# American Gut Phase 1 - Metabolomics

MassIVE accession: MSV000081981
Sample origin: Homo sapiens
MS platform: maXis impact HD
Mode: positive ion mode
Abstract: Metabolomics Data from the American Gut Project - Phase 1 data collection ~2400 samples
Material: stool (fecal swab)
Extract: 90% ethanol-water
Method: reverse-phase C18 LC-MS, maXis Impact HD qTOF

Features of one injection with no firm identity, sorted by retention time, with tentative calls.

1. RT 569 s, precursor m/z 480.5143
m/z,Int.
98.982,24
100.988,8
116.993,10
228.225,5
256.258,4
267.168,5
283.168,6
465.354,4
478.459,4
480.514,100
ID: Best ion formula, uncertain: C32H66NO+. A better scan would help confirm this.

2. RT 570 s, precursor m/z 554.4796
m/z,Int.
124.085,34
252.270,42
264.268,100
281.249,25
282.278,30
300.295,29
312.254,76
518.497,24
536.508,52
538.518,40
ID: Composition C33H64NO5+; not identified further. A better scan would help confirm this.

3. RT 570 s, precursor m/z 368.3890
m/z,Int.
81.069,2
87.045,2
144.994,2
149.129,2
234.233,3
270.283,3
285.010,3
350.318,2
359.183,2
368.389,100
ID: Composition C24H50NO+; not identified further. A better scan would help confirm this.

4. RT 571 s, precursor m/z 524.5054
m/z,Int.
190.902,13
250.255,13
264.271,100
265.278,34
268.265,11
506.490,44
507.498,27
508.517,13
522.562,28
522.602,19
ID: Best ion formula, uncertain: C33H66NO3+.

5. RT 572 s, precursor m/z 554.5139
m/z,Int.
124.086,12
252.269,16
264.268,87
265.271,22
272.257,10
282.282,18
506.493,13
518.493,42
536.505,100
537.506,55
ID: Composition C34H68NO4+; not identified further. A better scan would help confirm this.

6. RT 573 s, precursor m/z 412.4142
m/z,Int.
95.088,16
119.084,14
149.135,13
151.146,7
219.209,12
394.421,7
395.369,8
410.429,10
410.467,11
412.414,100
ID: Best ion formula, uncertain: C26H54NO2+. A better scan would help confirm this.

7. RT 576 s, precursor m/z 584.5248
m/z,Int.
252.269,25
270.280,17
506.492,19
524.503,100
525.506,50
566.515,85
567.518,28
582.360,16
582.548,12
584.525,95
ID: Composition C35H70NO5+; not identified further. A better scan would help confirm this.

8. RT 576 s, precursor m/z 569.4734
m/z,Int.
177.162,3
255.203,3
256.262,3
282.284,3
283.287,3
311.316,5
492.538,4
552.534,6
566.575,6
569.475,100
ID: Unknown.

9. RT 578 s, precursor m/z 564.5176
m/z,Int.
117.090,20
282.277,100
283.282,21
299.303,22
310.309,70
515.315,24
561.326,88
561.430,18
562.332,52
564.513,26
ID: No annotation.

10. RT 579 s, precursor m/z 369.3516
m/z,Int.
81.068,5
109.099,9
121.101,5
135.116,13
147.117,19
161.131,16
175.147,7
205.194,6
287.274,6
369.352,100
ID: Tentatively Cholesterol, CC(C)CCCC(C)C1CCC2C3CC=C4CC(O)CCC4(C)C3CCC12C (C27H46O, [M+H-H2O]+).

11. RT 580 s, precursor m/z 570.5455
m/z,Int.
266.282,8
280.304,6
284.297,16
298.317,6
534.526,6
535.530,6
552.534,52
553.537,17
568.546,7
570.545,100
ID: Ion C35H72NO4+, likely [M+H]+ of C35H71NO4; structure open. A better scan would help confirm this. Confidence 0.77.
Peak formulas, by exact mass: m/z 570.545 C35H72NO4+ (precursor); m/z 552.534 C35H70NO3+ (loss of H2O); m/z 266.282 C18H36N+

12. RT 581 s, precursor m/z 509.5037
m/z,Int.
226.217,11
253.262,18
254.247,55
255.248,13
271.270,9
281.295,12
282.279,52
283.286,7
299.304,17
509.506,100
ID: Formula candidates: C32H65N2O2+ 0.62. Top candidate: [M+H]+ of C32H64N2O2. Under C32H65N2O2+: peaks explained: 299.304 C18H39N2O+, 282.279 C18H36NO+, 281.295 C18H37N2+, 254.247 C16H32NO+, 253.262 C16H33N2+.

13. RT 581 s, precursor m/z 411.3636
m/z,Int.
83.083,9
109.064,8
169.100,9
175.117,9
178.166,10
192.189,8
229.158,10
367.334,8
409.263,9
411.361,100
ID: Best ion formula, uncertain: C29H47O+. A better scan would help confirm this.

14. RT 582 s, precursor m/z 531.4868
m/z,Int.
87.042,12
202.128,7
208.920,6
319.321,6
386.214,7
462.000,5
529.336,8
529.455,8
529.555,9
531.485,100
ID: Composition C32H64N2NaO2+; not identified further. Another ion of the same compound would help confirm this.

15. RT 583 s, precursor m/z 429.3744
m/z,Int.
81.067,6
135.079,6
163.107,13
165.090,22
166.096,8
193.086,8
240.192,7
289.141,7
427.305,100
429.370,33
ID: Best ion formula, uncertain: C29H49O2+. A better scan would help confirm this.

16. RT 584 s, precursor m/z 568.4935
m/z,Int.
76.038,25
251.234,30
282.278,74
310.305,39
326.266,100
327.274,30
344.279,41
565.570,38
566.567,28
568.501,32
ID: Best ion formula, uncertain: C34H66NO5+.

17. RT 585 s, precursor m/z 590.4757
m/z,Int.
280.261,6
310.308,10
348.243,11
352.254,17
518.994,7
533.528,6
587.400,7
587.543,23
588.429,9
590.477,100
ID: Best ion formula, uncertain: C34H65NNaO5+. Another ion of the same compound would help confirm this.

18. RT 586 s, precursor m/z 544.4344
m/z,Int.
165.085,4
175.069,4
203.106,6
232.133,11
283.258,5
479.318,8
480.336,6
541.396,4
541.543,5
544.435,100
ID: Best ion formula, uncertain: C34H58NO4+. A better scan would help confirm this.

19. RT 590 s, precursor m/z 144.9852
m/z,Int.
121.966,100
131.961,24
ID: Likely inorganic or metal-containing ion. A better scan would help confirm this. Confidence 0.64.

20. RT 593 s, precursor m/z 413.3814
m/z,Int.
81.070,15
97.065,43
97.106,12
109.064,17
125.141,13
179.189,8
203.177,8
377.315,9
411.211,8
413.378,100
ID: By mass alone: 97.065 C6H9O+, 81.070 C6H9+.

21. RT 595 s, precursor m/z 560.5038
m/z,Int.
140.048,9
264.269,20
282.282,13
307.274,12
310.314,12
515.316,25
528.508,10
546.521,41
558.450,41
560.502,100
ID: Best ion formula, uncertain: C36H66NO3+. A better scan would help confirm this.

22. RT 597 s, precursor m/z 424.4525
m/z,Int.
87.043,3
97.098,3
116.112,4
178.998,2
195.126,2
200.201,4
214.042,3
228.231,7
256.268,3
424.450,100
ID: Best ion formula, uncertain: C28H58NO+. A better scan would help confirm this.

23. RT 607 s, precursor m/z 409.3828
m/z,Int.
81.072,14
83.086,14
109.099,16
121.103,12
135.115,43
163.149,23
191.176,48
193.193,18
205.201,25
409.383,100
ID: By mass alone: 83.086 C6H11+.

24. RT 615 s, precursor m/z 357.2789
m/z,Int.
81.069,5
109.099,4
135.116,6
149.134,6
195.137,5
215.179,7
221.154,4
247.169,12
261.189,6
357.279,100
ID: Composition C24H37O2+; not identified further.

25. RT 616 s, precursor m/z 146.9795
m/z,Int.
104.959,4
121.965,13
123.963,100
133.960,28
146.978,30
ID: Likely inorganic or metal-containing ion. Confidence 0.80.

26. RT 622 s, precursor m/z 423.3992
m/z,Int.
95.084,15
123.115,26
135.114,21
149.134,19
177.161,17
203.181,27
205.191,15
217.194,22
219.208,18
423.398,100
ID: Best ion formula, uncertain: C31H51+. A better scan would help confirm this.

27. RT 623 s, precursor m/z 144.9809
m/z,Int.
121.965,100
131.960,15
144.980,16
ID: Likely inorganic or metal-containing ion. Confidence 0.80.

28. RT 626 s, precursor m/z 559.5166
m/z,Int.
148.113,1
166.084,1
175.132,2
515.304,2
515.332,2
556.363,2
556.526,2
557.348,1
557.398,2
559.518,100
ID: Best ion formula, uncertain: C34H68N2NaO2+. Another ion of the same compound would help confirm this.

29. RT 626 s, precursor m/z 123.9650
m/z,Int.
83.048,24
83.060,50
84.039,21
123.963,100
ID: Likely inorganic or metal-containing ion. A better scan would help confirm this. Confidence 0.76.

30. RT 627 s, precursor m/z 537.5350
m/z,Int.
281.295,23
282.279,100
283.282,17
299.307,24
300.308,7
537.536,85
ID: Composition C34H69N2O2+; not identified further.

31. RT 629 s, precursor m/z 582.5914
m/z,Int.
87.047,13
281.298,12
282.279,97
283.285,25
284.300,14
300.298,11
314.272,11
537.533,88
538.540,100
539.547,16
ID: Tentatively N-[2-(hexadecanoylamino)ethyl]octadecanamide, CCCCCCCCCCCCCCCCCC(=O)NCCNC(=O)CCCCCCCCCCCCCCC or a related isomer (C36H72N2O2, [M+NH4]+). A better scan would help confirm this. Confidence 0.64.
Peak formulas, by exact mass: m/z 539.547 C34H71N2O2+ (loss of C2H5N); m/z 537.533 C34H69N2O2+ (loss of C2H7N); m/z 282.279 C18H36NO+
Candidates for C36H72N2O2 [M+NH4]+, with the chance of each: 64% N-[2-(hexadecanoylamino)ethyl]octadecanamide, CCCCCCCCCCCCCCCCCC(=O)NCCNC(=O)CCCCCCCCCCCCCCC; 36% other
